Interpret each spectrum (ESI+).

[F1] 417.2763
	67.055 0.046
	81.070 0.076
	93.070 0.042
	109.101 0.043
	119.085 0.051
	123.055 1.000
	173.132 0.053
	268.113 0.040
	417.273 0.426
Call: Fragments with one fitting formula: 173.132 C13H17+, 123.055 C6H7N2O+, 119.085 C9H11+, 81.070 C6H9+. tR 4.2 min.

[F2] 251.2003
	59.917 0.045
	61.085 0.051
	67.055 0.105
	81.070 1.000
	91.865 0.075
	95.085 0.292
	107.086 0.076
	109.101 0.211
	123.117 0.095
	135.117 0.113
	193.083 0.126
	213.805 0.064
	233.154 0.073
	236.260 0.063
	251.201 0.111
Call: C16H27O2+; most likely C16H26O2 as [M+H]+. No structure assigned. tR 4.3 min.
Peak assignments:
67.055 C5H7+
81.070 C6H9+
95.085 C7H11+
107.086 C8H11+
109.101 C8H13+
123.117 C9H15+
135.117 C10H15+
251.201 precursor

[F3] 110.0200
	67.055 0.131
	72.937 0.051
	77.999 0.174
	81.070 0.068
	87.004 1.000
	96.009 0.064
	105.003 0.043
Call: Not annotated. tR 4.3 min.

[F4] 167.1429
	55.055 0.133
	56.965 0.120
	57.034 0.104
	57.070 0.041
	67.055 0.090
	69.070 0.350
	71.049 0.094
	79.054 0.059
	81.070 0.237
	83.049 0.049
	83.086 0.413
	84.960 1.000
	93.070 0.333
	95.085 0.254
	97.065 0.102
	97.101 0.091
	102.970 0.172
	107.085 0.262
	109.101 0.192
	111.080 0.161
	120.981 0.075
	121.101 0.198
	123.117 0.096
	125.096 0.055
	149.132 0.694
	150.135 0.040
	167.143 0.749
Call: Composition C11H19O+; not identified further. tR 4.4 min.
Peak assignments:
55.055 C4H7+
57.034 C3H5O+
57.070 C4H9+
67.055 C5H7+
69.070 C5H9+
71.049 C4H7O+
79.054 C6H7+
81.070 C6H9+
83.049 C5H7O+
83.086 C6H11+
93.070 C7H9+
95.085 C7H11+
97.065 C6H9O+
97.101 C7H13+
107.085 C8H11+
109.101 C8H13+
111.080 C7H11O+
121.101 C9H13+
123.117 C9H15+
125.096 C8H13O+
149.132 C11H17+
167.143 precursor

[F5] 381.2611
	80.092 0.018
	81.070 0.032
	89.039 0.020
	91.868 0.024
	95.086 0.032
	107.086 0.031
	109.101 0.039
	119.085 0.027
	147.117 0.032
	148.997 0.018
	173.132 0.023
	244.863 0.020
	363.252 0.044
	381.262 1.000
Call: Best ion formula, uncertain: C20H38NaO5+. A better scan would help confirm this. tR 4.4 min.
Peak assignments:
81.070 C6H9+
89.039 C7H5+
95.086 C7H11+
107.086 C8H11+
109.101 C8H13+
119.085 C9H11+
147.117 C11H15+
173.132 C13H17+
381.262 precursor

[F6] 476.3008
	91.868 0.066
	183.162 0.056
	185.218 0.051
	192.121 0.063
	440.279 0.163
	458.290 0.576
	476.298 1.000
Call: Best ion formula, uncertain: C27H42NO6+. tR 4.4 min.
Peak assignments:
440.279 C27H38NO4+
458.290 C27H40NO5+
476.298 precursor
Possible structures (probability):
0.07 Zygadenine, CC1CCC2N(C1)CC1C(C(O)C(O)C3(O)C1CC14OC5(O)C(O)CCC1(C)C5CCC34)C2(C)O as [M+H-H2O]+
0.03 CC1CCC2N(C1)CC1C(C(O)CC3(O)C1CC1C3C(=O)C(=O)C3CC(O)CCC31C)C2(C)O as [M+H]+ (in silico)
0.90 none of these

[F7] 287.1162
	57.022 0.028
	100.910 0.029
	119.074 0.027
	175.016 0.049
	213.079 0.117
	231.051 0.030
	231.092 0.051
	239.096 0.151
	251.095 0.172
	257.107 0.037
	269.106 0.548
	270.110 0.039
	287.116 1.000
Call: Reads as metal adduct ion. tR 4.5 min.

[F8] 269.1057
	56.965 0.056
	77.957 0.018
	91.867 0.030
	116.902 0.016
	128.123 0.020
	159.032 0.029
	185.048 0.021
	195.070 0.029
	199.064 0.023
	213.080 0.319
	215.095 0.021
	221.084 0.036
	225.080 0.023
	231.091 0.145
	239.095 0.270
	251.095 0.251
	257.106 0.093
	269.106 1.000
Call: Reads as metal adduct ion. tR 4.5 min.

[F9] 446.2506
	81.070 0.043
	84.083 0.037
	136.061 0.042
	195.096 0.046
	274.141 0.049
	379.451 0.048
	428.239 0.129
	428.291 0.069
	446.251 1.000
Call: Best ion formula, uncertain: C23H37NNaO6+. tR 4.5 min.

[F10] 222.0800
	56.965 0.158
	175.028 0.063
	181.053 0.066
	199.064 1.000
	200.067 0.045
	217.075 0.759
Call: Likely calcium adduct ion: CaC10H16NO2+. tR 4.5 min.

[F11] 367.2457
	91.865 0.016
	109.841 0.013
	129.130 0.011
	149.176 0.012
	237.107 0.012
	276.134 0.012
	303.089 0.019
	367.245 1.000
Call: Composition C19H36NaO5+; not identified further. A better scan would help confirm this. tR 4.5 min.

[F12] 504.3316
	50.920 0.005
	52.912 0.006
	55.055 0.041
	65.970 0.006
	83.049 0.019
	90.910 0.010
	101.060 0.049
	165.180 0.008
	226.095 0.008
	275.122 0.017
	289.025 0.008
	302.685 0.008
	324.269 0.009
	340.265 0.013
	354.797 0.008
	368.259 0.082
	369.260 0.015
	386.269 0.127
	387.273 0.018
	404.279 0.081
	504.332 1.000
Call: C29H46NO6+; most likely C29H45NO6 as [M+H]+. No structure assigned. tR 4.5 min.
Peak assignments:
55.055 C4H7+
83.049 C5H7O+
101.060 C5H9O2+
324.269 C23H34N+
368.259 C24H34NO2+
386.269 C24H36NO3+
404.279 C24H38NO4+
504.332 precursor

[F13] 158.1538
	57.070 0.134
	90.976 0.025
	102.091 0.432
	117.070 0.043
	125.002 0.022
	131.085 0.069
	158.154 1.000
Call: C9H20NO+; most likely C9H19NO as [M+H]+. No structure assigned. A better scan would help confirm this. tR 4.6 min.
Peak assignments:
57.070 C4H9+
102.091 C5H12NO+
158.154 precursor
Possible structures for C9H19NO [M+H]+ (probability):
0.04 3-methyl-N-(2-methylpropyl)butanamide, CC(C)CNC(=O)CC(C)C
0.04 N,N-dibutylformamide, CCCCN(C=O)CCCC
0.04 N-(2-methylpropyl)pentanamide, CCCCC(=O)NCC(C)C
0.88 none of these

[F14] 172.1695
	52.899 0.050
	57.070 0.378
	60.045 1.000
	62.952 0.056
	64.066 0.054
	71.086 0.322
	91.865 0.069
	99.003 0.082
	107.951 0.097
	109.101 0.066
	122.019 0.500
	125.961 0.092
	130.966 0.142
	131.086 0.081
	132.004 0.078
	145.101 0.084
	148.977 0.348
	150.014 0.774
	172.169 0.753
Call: C10H22NO+; most likely C10H21NO as [M+H]+. No structure assigned. tR 4.6 min.

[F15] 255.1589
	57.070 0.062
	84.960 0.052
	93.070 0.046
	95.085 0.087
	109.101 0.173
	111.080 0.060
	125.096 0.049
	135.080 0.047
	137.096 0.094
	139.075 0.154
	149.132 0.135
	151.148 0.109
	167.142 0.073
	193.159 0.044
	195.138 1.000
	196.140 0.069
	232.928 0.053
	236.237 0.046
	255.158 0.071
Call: C14H23O4+; most likely C14H22O4 as [M+H]+. No structure assigned. tR 4.7 min.
Peak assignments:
57.070 C4H9+
93.070 C7H9+
95.085 C7H11+
109.101 C8H13+
111.080 C7H11O+
125.096 C8H13O+
135.080 C9H11O+
137.096 C9H13O+
139.075 C8H11O2+
149.132 C11H17+
151.148 C11H19+
167.142 C11H19O+
193.159 C13H21O+
195.138 C12H19O2+
255.158 precursor

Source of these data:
Study organism: Rhinoceros
Acquired on: Q Exactive
Preparation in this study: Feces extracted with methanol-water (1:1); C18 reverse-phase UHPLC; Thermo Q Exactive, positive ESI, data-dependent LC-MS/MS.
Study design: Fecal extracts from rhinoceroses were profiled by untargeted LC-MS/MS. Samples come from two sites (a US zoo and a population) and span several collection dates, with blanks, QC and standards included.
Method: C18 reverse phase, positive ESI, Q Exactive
Data set: SD Zoo - Rhino fecal samples 2019
Accession: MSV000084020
